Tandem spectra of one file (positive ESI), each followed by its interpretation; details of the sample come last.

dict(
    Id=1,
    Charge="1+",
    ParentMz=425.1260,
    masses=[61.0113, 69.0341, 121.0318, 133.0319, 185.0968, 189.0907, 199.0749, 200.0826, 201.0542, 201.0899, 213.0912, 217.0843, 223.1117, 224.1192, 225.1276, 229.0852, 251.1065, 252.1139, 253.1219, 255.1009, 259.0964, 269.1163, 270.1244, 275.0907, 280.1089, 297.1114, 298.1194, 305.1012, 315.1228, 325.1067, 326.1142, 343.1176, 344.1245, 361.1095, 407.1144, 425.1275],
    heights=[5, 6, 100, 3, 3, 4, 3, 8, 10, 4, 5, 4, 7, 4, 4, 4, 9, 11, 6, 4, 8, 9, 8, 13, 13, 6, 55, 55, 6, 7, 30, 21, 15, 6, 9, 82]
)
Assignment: Tentatively C[S+]([O-])CC(C)(O)C1OC(=O)C=C2C3(C)C4OC4CC4(C)C(=O)OC(C43)C3OC231 or a related isomer (C20H24O8S, [M+H]+). Class: Naphthopyrans. (p = 0.52). Elutes at 4.4 min.
Assigned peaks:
  61.0113 C2H5S+
  69.0341 C4H5O+
  121.0318 C4H9O2S+
  189.0907 C12H13O2+
  201.0542 C12H9O3+
  213.0912 C14H13O2+
  223.1117 C16H15O+
  229.0852 C14H13O3+
  251.1065 C17H15O2+
  252.1139 C17H16O2+•
  253.1219 C17H17O2+
  259.0964 C15H15O4+
  275.0907 C15H15O5+
  280.1089 C18H16O3+•
  297.1114 C18H17O4+
  298.1194 C18H18O4+•
  305.1012 C16H17O6+
  315.1228 C18H19O5+
  325.1067 C19H17O5+
  326.1142 C19H18O5+•
  343.1176 C19H19O6+ (loss of CH6O2S)
  425.1275 C20H25O8S+ (precursor)

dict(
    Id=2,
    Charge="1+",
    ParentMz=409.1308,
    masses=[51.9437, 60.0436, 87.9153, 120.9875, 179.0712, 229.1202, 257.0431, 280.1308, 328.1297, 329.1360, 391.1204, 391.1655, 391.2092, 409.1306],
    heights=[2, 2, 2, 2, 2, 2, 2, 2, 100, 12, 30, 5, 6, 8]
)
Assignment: Ion formula probably C20H25O7S+. This scan alone may not settle the call. Elutes at 4.5 min.

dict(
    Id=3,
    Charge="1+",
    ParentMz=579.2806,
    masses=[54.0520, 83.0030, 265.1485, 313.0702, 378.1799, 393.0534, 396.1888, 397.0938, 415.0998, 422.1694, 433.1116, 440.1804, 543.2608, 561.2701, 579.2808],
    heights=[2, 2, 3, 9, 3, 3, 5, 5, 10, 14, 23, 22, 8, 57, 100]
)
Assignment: Ion C30H43O11+, likely [M+H]+ of C30H42O11; structure open. This scan alone may not settle the call. (p = 0.77). Elutes at 4.5 min.
Assigned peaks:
  313.0702 C17H13O6+
  543.2608 C30H39O9+ (loss of 2 H2O)
  561.2701 C30H41O10+ (loss of H2O)
  579.2808 C30H43O11+ (precursor)

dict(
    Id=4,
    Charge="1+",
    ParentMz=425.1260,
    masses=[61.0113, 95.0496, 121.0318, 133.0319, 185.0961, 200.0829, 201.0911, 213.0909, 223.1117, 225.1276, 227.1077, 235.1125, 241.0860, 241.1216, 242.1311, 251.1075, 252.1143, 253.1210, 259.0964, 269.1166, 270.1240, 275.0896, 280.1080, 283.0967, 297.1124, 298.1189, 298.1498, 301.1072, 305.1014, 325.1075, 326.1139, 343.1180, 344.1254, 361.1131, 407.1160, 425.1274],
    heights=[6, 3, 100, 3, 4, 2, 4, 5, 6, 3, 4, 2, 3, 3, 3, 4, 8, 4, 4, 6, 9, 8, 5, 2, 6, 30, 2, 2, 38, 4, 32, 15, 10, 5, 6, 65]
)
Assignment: Tentatively C[S+]([O-])CC(C)(O)C1OC(=O)C=C2C3(C)C4OC4CC4(C)C(=O)OC(C43)C3OC231 or a related isomer (C20H24O8S, [M+H]+). (p = 0.52). Elutes at 4.5 min.
Assigned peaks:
  61.0113 C2H5S+
  121.0318 C4H9O2S+
  213.0909 C14H13O2+
  223.1117 C16H15O+
  227.1077 C15H15O2+
  251.1075 C17H15O2+
  269.1166 C17H17O3+
  275.0896 C19H15S+
  297.1124 C18H17O4+
  305.1014 C16H17O6+
  343.1180 C19H19O6+ (loss of CH6O2S)
  344.1254 C19H20O6+•
  407.1160 C20H23O7S+ (loss of H2O)
  425.1274 C20H25O8S+ (precursor)

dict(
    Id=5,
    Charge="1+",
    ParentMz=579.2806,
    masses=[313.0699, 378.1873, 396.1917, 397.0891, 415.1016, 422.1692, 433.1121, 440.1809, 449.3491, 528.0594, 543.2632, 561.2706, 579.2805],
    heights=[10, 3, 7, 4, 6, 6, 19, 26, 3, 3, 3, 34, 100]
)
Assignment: Ion formula probably C30H43O11+. This scan alone may not settle the call. Elutes at 4.5 min.

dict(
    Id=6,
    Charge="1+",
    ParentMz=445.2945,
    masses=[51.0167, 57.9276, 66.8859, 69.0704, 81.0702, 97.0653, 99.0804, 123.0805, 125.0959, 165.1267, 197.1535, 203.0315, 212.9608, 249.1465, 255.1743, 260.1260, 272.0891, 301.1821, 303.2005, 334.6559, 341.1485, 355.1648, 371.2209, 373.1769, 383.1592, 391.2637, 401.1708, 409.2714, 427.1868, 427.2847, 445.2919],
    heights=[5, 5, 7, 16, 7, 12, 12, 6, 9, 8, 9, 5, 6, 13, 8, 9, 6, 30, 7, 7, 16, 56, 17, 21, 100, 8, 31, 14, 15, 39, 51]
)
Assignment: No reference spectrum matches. Formula: undetermined. Neutral losses: H2O to 427.2847. By mass alone: 125.0959 C8H13O+, 123.0805 C8H11O+, 99.0804 C6H11O+, 97.0653 C6H9O+, 81.0702 C6H9+, 69.0704 C5H9+. Elutes at 4.5 min.

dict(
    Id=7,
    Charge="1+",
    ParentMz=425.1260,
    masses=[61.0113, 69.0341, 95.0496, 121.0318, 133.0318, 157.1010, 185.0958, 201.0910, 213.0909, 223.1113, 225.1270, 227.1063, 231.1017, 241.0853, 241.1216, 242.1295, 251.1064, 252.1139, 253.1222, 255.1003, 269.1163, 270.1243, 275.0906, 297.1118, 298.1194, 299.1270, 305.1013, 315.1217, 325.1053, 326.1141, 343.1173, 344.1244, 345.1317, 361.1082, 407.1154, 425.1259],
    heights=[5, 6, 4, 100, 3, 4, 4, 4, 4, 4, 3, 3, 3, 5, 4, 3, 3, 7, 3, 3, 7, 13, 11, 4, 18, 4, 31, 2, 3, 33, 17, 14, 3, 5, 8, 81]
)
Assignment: Tentatively C[S+]([O-])CC(C)(O)C1OC(=O)C=C2C3(C)C4OC4CC4(C)C(=O)OC(C43)C3OC231 or a related isomer (C20H24O8S, [M+H]+). Class: Naphthopyrans. (p = 0.52). Elutes at 4.5 min.
Assigned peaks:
  61.0113 C2H5S+
  69.0341 C4H5O+
  121.0318 C4H9O2S+
  185.0958 C13H13O+
  201.0910 C13H13O2+
  213.0909 C14H13O2+
  241.0853 C15H13O3+
  241.1216 C16H17O2+
  270.1243 C17H18O3+•
  275.0906 C15H15O5+
  297.1118 C18H17O4+
  298.1194 C18H18O4+•
  305.1013 C16H17O6+
  326.1141 C19H18O5+•
  343.1173 C19H19O6+ (loss of CH6O2S)
  407.1154 C20H23O7S+ (loss of H2O)
  425.1259 C20H25O8S+ (precursor)

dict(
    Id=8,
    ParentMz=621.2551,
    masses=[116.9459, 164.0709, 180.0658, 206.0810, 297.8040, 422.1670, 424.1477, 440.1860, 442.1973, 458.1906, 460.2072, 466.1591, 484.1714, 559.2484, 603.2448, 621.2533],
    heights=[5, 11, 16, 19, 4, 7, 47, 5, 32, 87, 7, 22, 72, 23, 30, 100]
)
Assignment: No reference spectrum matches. Formula candidates: C33H41N4O4S2+ (score 0.09, explains 90%). Neutral losses: H2O to 603.2448. Elutes at 4.5 min.

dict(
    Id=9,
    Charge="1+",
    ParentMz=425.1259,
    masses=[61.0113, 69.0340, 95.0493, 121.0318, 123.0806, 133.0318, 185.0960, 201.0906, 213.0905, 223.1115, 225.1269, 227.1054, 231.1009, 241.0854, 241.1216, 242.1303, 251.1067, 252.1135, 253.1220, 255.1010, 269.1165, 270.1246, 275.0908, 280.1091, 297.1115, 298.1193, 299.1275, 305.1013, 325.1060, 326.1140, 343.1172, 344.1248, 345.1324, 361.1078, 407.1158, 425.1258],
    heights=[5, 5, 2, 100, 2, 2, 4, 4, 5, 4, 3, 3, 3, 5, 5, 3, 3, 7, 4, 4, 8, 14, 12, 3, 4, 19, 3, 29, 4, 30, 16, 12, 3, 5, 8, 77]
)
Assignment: Tentatively C[S+]([O-])CC(C)(O)C1OC(=O)C=C2C3(C)C4OC4CC4(C)C(=O)OC(C43)C3OC231 or a related isomer (C20H24O8S, [M+H]+). Class: Naphthopyrans. (p = 0.52). Elutes at 4.5 min.
Assigned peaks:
  61.0113 C2H5S+
  69.0340 C4H5O+
  121.0318 C4H9O2S+
  201.0906 C13H13O2+
  213.0905 C14H13O2+
  241.0854 C15H13O3+
  241.1216 C16H17O2+
  269.1165 C17H17O3+
  270.1246 C17H18O3+•
  275.0908 C15H15O5+
  298.1193 C18H18O4+•
  305.1013 C16H17O6+
  343.1172 C19H19O6+ (loss of CH6O2S)
  344.1248 C19H20O6+•
  407.1158 C20H23O7S+ (loss of H2O)
  425.1258 C20H25O8S+ (precursor)

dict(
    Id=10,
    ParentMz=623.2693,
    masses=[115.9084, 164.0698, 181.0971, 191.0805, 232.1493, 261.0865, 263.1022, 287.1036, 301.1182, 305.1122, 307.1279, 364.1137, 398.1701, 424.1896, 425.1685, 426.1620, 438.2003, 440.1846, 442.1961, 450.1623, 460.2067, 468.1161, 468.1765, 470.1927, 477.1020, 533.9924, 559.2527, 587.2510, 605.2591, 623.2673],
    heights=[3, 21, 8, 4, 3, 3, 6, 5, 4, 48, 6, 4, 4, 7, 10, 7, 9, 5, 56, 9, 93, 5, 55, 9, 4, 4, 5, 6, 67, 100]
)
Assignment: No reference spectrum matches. Formula candidates: C33H40FN4O5S+ (score 0.49, explains 100%). Neutral losses: H2O to 605.2591. Elutes at 4.5 min.

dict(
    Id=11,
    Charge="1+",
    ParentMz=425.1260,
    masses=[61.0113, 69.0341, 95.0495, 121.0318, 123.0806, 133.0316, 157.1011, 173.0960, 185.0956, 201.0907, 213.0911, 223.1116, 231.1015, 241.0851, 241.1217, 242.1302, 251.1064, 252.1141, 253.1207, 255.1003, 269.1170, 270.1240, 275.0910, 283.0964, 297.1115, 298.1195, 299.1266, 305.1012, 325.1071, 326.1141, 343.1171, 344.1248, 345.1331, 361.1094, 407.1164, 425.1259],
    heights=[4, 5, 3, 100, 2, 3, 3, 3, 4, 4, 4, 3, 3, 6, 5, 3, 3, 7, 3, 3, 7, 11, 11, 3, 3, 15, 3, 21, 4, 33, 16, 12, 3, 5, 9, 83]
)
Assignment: Tentatively C[S+]([O-])CC(C)(O)C1OC(=O)C=C2C3(C)C4OC4CC4(C)C(=O)OC(C43)C3OC231 or a related isomer (C20H24O8S, [M+H]+). Class: Naphthopyrans. (p = 0.52). Elutes at 4.5 min.
Assigned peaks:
  61.0113 C2H5S+
  69.0341 C4H5O+
  121.0318 C4H9O2S+
  185.0956 C13H13O+
  201.0907 C13H13O2+
  213.0911 C14H13O2+
  241.1217 C16H17O2+
  269.1170 C17H17O3+
  275.0910 C15H15O5+
  298.1195 C18H18O4+•
  305.1012 C16H17O6+
  326.1141 C19H18O5+•
  343.1171 C19H19O6+ (loss of CH6O2S)
  344.1248 C19H20O6+•
  407.1164 C20H23O7S+ (loss of H2O)
  425.1259 C20H25O8S+ (precursor)

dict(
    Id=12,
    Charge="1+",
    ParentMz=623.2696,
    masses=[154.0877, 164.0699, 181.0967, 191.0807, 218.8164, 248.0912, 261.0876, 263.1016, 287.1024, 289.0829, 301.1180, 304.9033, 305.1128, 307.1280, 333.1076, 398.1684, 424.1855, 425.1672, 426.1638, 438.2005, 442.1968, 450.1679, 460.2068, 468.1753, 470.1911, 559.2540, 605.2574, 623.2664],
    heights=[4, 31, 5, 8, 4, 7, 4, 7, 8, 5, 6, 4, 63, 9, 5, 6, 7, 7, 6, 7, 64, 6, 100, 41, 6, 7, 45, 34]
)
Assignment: Ion C32H39N4O9+, likely [M+H]+ of C32H38N4O9; structure open. (p = 0.75). Elutes at 4.5 min.
Assigned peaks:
  164.0699 C9H10NO2+
  181.0967 C9H13N2O2+
  191.0807 C10H11N2O2+
  248.0912 C13H14NO4+
  261.0876 C13H13N2O4+
  287.1024 C15H15N2O4+
  289.0829 C14H13N2O5+
  301.1180 C16H17N2O4+
  305.1128 C15H17N2O5+
  333.1076 C16H17N2O6+
  425.1672 C18H25N4O8+
  442.1968 C23H28N3O6+
  460.2068 C23H30N3O7+
  470.1911 C24H28N3O7+
  559.2540 C31H35N4O6+ (loss of CH2O2 + H2O)
  623.2664 C32H39N4O9+ (precursor)

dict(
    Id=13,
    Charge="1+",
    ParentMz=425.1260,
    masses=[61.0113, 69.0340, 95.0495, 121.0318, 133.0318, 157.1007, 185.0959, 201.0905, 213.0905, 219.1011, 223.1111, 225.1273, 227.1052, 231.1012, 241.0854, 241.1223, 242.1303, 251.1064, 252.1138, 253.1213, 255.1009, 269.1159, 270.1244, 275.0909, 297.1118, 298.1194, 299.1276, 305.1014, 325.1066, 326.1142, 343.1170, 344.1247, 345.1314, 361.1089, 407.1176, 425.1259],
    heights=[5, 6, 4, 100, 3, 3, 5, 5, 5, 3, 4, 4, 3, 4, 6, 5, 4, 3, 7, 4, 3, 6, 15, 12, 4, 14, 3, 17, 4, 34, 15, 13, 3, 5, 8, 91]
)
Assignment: Tentatively C[S+]([O-])CC(C)(O)C1OC(=O)C=C2C3(C)C4OC4CC4(C)C(=O)OC(C43)C3OC231 or a related isomer (C20H24O8S, [M+H]+). Class: Naphthopyrans. (p = 0.52). Elutes at 4.5 min.
Assigned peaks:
  61.0113 C2H5S+
  69.0340 C4H5O+
  95.0495 C6H7O+
  121.0318 C4H9O2S+
  185.0959 C13H13O+
  201.0905 C13H13O2+
  213.0905 C14H13O2+
  231.1012 C14H15O3+
  241.0854 C15H13O3+
  241.1223 C16H17O2+
  270.1244 C17H18O3+•
  275.0909 C15H15O5+
  297.1118 C18H17O4+
  298.1194 C18H18O4+•
  305.1014 C16H17O6+
  326.1142 C19H18O5+•
  343.1170 C19H19O6+ (loss of CH6O2S)
  344.1247 C19H20O6+•
  425.1259 C20H25O8S+ (precursor)

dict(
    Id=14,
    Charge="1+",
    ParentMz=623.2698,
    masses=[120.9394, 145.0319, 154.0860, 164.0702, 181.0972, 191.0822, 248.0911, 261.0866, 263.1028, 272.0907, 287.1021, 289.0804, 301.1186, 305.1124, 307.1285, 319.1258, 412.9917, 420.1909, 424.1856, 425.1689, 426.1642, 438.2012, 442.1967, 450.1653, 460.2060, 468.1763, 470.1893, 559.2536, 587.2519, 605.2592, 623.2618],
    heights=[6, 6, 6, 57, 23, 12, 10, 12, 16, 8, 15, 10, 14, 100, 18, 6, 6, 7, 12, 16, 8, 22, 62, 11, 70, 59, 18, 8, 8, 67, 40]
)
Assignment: Ion C32H39N4O9+, likely [M+H]+ of C32H38N4O9; structure open. (p = 0.75). Elutes at 4.5 min.
Assigned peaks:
  154.0860 C8H12NO2+
  164.0702 C9H10NO2+
  181.0972 C9H13N2O2+
  191.0822 C10H11N2O2+
  248.0911 C13H14NO4+
  261.0866 C13H13N2O4+
  263.1028 C13H15N2O4+
  287.1021 C15H15N2O4+
  301.1186 C16H17N2O4+
  307.1285 C15H19N2O5+
  319.1258 C11H19N4O7+
  420.1909 C24H26N3O4+
  424.1856 C20H28N2O8+•
  425.1689 C20H27NO9+•
  438.2012 C21H30N2O8+•
  442.1967 C23H28N3O6+
  450.1653 C24H24N3O6+
  468.1763 C24H26N3O7+
  587.2519 C32H35N4O7+ (loss of 2 H2O)
  605.2592 C32H37N4O8+ (loss of H2O)

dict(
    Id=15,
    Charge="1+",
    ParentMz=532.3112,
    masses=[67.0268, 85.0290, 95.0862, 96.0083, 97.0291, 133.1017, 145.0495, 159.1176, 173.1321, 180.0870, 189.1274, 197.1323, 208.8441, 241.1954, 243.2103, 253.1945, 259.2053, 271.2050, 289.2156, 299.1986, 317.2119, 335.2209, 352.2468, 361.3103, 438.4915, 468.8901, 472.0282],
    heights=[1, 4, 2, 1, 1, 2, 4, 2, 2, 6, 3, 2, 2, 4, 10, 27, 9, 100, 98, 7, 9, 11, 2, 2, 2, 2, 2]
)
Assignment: Tentatively CC1(CCOC2OC(CO)C(O)C(O)C2O)CCC23OC2(C1)C(O)CC1C(C)(C(=O)O)CCCC13C or a related isomer (C26H42O10, [M+NH4]+). Class: Prenol lipids. (p = 0.60). Elutes at 4.5 min.
Structure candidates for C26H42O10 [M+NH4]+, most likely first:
  CC1(CCOC2OC(CO)C(O)C(O)C2O)CCC23OC2(C1)C(O)CC1C(C)(C(=O)O)CCCC13C (0.20)
  CC1(CCOC2OC(CO)C(O)C(O)C2O)CCC2(O)C(CC(=O)C3C(C)(C(=O)O)CCCC32C)C1 (0.07)
  CC12CCC3C(CC(O)C4C(C)(C(=O)O)CCCC34C)(C1)OC2COC1OC(CO)C(O)C(O)C1O (0.06)
  not listed (0.67)
Assigned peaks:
  85.0290 C4H5O2+
  180.0870 C6H14NO5+
  243.2103 C18H27+
  253.1945 C19H25+
  259.2053 C18H27O+
  271.2050 C19H27O+
  289.2156 C19H29O2+
  335.2209 C20H31O4+

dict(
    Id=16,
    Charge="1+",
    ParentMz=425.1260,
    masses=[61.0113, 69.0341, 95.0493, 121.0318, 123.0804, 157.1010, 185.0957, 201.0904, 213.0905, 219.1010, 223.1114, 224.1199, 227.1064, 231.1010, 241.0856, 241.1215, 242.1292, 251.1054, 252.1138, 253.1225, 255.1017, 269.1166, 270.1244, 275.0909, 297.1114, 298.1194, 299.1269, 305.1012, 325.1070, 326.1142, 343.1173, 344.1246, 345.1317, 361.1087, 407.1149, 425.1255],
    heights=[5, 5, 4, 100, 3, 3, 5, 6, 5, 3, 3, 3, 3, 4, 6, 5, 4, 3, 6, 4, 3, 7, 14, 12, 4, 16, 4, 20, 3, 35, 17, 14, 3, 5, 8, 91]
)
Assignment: Tentatively C[S+]([O-])CC(C)(O)C1OC(=O)C=C2C3(C)C4OC4CC4(C)C(=O)OC(C43)C3OC231 or a related isomer (C20H24O8S, [M+H]+). Class: Naphthopyrans. (p = 0.52). Elutes at 4.6 min.
Assigned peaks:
  61.0113 C2H5S+
  69.0341 C4H5O+
  121.0318 C4H9O2S+
  185.0957 C13H13O+
  201.0904 C13H13O2+
  213.0905 C14H13O2+
  241.0856 C15H13O3+
  241.1215 C16H17O2+
  253.1225 C17H17O2+
  269.1166 C17H17O3+
  270.1244 C17H18O3+•
  275.0909 C15H15O5+
  297.1114 C18H17O4+
  298.1194 C18H18O4+•
  305.1012 C16H17O6+
  326.1142 C19H18O5+•
  343.1173 C19H19O6+ (loss of CH6O2S)
  407.1149 C20H23O7S+ (loss of H2O)
  425.1255 C20H25O8S+ (precursor)

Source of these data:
Organism or sample type: Podocarpus macrophyllus
Acquired on: Orbitrap Fusion
Sample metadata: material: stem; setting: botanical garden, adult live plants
Dataset: UM Matthaei botanical garden & Herbarium
Keywords: Plant peptides
